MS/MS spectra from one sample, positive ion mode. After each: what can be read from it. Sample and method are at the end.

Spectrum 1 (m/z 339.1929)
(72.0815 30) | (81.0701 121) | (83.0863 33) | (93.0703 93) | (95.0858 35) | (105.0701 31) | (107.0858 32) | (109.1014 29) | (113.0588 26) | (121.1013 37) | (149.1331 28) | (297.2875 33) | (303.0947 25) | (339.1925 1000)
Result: By mass alone: 149.1331 C11H17+, 109.1014 C8H13+, 107.0858 C8H11+, 105.0701 C8H9+, 95.0858 C7H11+, 93.0703 C7H9+, 83.0863 C6H11+, 81.0701 C6H9+, 72.0815 C4H10N+. Formula: undetermined. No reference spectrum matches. It comes off at 4.9 min.

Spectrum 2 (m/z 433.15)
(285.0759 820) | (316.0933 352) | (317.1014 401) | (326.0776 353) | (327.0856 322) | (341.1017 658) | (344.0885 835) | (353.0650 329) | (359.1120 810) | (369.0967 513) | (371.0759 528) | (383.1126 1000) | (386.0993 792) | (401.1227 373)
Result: Formula: undetermined. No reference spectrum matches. It comes off at 4.9 min.

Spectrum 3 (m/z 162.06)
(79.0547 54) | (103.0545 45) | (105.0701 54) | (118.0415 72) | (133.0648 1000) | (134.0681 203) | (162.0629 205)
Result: Formula: undetermined. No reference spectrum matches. It comes off at 4.9 min.

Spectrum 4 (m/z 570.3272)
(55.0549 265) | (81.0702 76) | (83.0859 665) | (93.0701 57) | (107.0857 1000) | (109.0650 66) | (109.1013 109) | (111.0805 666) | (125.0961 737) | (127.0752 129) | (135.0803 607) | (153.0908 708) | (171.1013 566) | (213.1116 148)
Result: By mass alone: 125.0961 C8H13O+, 111.0805 C7H11O+, 109.1013 C8H13+, 109.0650 C7H9O+, 107.0857 C8H11+, 93.0701 C7H9+, 83.0859 C6H11+, 81.0702 C6H9+, 55.0549 C4H7+. Formula: undetermined. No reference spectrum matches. It comes off at 5.0 min.

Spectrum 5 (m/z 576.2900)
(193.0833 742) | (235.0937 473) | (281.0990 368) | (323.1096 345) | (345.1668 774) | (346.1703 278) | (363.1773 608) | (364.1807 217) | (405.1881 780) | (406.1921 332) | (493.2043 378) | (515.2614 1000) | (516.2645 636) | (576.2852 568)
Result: Formula: undetermined. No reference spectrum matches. It comes off at 5.0 min.

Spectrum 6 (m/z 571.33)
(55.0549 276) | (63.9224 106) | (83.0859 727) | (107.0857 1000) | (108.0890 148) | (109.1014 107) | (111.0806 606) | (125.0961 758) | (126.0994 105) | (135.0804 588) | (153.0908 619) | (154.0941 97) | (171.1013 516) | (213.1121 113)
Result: By mass alone: 125.0961 C8H13O+, 111.0806 C7H11O+, 109.1014 C8H13+, 107.0857 C8H11+, 83.0859 C6H11+, 55.0549 C4H7+. Formula: undetermined. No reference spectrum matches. It comes off at 5.0 min.

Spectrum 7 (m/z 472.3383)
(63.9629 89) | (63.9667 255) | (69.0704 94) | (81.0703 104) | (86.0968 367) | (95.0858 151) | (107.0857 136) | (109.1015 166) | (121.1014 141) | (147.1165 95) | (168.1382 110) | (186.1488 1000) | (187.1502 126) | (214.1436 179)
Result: By mass alone: 147.1165 C11H15+, 109.1015 C8H13+, 107.0857 C8H11+, 95.0858 C7H11+, 86.0968 C5H12N+, 81.0703 C6H9+, 69.0704 C5H9+. Often a marker: 86.0968 (leucine or isoleucine immonium); isomers are possible. Formula: undetermined. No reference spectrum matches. It comes off at 5.1 min.

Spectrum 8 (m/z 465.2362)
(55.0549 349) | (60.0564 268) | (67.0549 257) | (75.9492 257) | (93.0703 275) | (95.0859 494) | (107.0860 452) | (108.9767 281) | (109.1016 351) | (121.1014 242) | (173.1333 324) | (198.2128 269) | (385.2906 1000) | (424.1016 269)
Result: By mass alone: 173.1333 C13H17+, 109.1016 C8H13+, 107.0860 C8H11+, 95.0859 C7H11+, 93.0703 C7H9+, 67.0549 C5H7+, 55.0549 C4H7+. Formula: undetermined. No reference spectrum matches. It comes off at 5.1 min.

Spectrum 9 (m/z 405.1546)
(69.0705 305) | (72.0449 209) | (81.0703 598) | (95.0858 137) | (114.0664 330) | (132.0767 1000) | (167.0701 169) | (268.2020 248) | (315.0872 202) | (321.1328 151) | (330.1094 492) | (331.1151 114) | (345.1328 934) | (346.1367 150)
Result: By mass alone: 114.0664 C4H8N3O+, 95.0858 C7H11+, 81.0703 C6H9+, 72.0449 C3H6NO+, 69.0705 C5H9+. Formula: undetermined. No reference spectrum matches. It comes off at 5.1 min.

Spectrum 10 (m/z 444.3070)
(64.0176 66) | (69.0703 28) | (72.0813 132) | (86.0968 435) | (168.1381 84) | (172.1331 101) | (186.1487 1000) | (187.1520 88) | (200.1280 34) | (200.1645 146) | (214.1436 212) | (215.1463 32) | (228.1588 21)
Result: By mass alone: 86.0968 C5H12N+, 72.0813 C4H10N+. Often a marker: 86.0968 (leucine or isoleucine immonium); isomers are possible. Formula: undetermined. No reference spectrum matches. It comes off at 5.1 min.

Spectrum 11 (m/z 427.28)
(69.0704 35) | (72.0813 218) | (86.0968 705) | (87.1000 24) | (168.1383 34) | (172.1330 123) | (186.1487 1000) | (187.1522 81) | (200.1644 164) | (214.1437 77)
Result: By mass alone: 86.0968 C5H12N+, 72.0813 C4H10N+. Often a marker: 86.0968 (leucine or isoleucine immonium); isomers are possible. Formula: undetermined. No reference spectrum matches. It comes off at 5.1 min.

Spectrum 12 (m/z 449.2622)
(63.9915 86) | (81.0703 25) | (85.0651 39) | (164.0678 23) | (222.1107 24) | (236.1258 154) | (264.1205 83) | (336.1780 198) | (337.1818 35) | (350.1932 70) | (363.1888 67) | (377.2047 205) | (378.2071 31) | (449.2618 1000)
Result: By mass alone: 85.0651 C5H9O+, 81.0703 C6H9+. Formula: undetermined. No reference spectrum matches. It comes off at 5.1 min.

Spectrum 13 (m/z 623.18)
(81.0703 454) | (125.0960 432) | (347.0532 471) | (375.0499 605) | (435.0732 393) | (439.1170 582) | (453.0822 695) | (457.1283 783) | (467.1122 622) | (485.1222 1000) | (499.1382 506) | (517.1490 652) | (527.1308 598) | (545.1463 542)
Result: By mass alone: 81.0703 C6H9+. Formula: undetermined. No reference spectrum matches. It comes off at 5.2 min.

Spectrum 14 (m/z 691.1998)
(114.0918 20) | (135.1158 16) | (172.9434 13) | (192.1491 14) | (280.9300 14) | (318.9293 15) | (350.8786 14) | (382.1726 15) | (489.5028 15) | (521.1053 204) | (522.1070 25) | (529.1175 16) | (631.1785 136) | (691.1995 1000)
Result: By mass alone: 114.0918 C6H12NO+. Formula: undetermined. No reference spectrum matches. It comes off at 5.2 min.

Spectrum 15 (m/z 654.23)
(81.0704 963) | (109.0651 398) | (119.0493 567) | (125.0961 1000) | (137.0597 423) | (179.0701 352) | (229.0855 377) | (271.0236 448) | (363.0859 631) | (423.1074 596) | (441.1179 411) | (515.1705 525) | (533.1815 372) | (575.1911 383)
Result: By mass alone: 125.0961 C8H13O+, 109.0651 C7H9O+, 81.0704 C6H9+. Formula: undetermined. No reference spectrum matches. It comes off at 5.2 min.

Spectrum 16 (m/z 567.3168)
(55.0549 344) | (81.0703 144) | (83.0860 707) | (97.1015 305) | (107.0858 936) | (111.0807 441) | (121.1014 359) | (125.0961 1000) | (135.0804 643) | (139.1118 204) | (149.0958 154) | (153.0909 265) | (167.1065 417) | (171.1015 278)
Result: By mass alone: 139.1118 C9H15O+, 135.0804 C9H11O+, 125.0961 C8H13O+, 111.0807 C7H11O+, 107.0858 C8H11+, 97.1015 C7H13+, 83.0860 C6H11+, 81.0703 C6H9+, 55.0549 C4H7+. Formula: undetermined. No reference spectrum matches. It comes off at 5.2 min.

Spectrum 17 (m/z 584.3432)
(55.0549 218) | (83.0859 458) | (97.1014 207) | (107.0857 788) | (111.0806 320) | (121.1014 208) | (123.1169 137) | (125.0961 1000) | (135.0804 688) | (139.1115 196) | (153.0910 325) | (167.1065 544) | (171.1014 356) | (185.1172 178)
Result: By mass alone: 125.0961 C8H13O+, 123.1169 C9H15+, 111.0806 C7H11O+, 107.0857 C8H11+, 97.1014 C7H13+, 83.0859 C6H11+, 55.0549 C4H7+. Formula: undetermined. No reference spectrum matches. It comes off at 5.2 min.

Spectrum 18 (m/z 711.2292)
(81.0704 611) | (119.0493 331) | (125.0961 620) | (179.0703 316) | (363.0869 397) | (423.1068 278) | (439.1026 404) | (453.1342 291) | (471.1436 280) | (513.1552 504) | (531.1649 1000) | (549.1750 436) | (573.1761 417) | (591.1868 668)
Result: By mass alone: 125.0961 C8H13O+, 81.0704 C6H9+. Formula: undetermined. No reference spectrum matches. It comes off at 5.2 min.

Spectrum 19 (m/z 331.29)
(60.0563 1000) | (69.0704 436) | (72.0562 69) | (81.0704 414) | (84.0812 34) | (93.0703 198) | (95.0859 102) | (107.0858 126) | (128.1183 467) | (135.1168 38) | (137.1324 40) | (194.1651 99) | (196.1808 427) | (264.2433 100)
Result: By mass alone: 128.1183 C6H14N3+, 107.0858 C8H11+, 95.0859 C7H11+, 93.0703 C7H9+, 81.0704 C6H9+, 69.0704 C5H9+. Formula: undetermined. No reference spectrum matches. It comes off at 5.2 min.

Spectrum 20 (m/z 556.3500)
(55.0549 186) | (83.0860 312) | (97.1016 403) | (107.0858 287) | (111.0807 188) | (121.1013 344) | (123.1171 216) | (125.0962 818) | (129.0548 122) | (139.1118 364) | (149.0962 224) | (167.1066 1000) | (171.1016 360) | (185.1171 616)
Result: By mass alone: 149.0962 C10H13O+, 139.1118 C9H15O+, 129.0548 C6H9O3+, 125.0962 C8H13O+, 123.1171 C9H15+, 111.0807 C7H11O+, 107.0858 C8H11+, 97.1016 C7H13+, 83.0860 C6H11+, 55.0549 C4H7+. Formula: undetermined. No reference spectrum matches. It comes off at 5.2 min.

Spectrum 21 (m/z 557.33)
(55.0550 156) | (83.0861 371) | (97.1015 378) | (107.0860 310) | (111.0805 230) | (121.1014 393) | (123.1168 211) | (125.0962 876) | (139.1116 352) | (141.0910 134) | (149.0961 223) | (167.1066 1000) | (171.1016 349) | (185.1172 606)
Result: By mass alone: 141.0910 C8H13O2+, 125.0962 C8H13O+, 123.1168 C9H15+, 111.0805 C7H11O+, 107.0860 C8H11+, 97.1015 C7H13+, 83.0861 C6H11+. Formula: undetermined. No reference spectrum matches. It comes off at 5.3 min.

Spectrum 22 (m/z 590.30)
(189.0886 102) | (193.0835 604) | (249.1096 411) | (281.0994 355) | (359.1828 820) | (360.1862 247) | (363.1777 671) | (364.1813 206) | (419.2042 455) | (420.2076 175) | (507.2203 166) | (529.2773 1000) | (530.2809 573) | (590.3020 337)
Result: Ion C30H46NaO10+, likely [M+Na]+ of C30H46O10; structure open. The selected precursor is its M+1 isotope peak. (p = 0.72). It comes off at 5.3 min.

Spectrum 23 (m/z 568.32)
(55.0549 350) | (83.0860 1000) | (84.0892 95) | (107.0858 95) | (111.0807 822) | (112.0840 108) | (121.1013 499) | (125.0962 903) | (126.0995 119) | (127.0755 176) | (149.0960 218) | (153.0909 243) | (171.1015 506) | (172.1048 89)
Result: Tentative composition C30H47O10+. The selected precursor is its M+1 isotope peak. (p = 0.74). It comes off at 5.3 min.

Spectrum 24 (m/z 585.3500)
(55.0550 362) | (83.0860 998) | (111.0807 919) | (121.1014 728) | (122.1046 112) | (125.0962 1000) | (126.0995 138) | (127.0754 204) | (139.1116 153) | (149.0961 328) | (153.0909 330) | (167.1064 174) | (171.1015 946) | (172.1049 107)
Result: By mass alone: 149.0961 C10H13O+, 127.0754 C7H11O2+, 125.0962 C8H13O+, 111.0807 C7H11O+, 83.0860 C6H11+, 55.0550 C4H7+. Formula: undetermined. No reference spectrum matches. It comes off at 5.3 min.

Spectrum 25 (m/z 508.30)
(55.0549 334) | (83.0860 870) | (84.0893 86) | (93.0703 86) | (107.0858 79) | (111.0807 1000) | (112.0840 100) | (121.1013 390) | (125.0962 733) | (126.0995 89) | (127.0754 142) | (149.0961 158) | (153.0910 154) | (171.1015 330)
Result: By mass alone: 127.0754 C7H11O2+, 125.0962 C8H13O+, 111.0807 C7H11O+, 107.0858 C8H11+, 93.0703 C7H9+, 83.0860 C6H11+, 55.0549 C4H7+. Formula: undetermined. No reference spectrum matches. It comes off at 5.3 min.

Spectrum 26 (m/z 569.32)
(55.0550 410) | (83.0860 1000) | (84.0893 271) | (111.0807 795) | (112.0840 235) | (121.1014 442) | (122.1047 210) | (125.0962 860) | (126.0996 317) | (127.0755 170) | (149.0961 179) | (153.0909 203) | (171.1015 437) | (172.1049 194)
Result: By mass alone: 127.0755 C7H11O2+, 125.0962 C8H13O+, 111.0807 C7H11O+, 83.0860 C6H11+, 55.0550 C4H7+. Formula: undetermined. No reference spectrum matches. It comes off at 5.3 min.

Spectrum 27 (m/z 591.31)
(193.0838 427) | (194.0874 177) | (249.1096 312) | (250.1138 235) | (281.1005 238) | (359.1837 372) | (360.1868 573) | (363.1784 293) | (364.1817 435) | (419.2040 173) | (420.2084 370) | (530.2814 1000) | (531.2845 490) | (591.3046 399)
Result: Formula: undetermined. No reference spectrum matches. It comes off at 5.3 min.

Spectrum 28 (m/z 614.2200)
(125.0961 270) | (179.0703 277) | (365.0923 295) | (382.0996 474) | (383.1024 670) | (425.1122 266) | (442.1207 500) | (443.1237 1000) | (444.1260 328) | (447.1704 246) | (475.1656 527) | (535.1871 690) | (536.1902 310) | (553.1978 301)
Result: By mass alone: 125.0961 C8H13O+. Formula: undetermined. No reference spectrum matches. It comes off at 5.3 min.

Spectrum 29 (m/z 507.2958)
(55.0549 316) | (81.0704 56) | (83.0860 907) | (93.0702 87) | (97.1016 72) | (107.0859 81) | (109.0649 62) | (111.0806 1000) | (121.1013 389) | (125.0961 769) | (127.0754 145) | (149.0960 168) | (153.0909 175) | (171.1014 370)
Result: By mass alone: 127.0754 C7H11O2+, 125.0961 C8H13O+, 111.0806 C7H11O+, 109.0649 C7H9O+, 107.0859 C8H11+, 97.1016 C7H13+, 93.0702 C7H9+, 83.0860 C6H11+, 81.0704 C6H9+, 55.0549 C4H7+. Formula: undetermined. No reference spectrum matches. It comes off at 5.3 min.

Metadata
Organism: Euphorbiaceae
Acquired on: Q-Exactive Plus
Preparation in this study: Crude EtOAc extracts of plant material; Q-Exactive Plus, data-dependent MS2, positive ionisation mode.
Setting: New Caledonia
Material: plant crude extract
Method: Q-Exactive Plus, ddMS2, positive mode
Extract: ethyl acetate
Project: New Caledonian Euphorbiaceae part1
Accession: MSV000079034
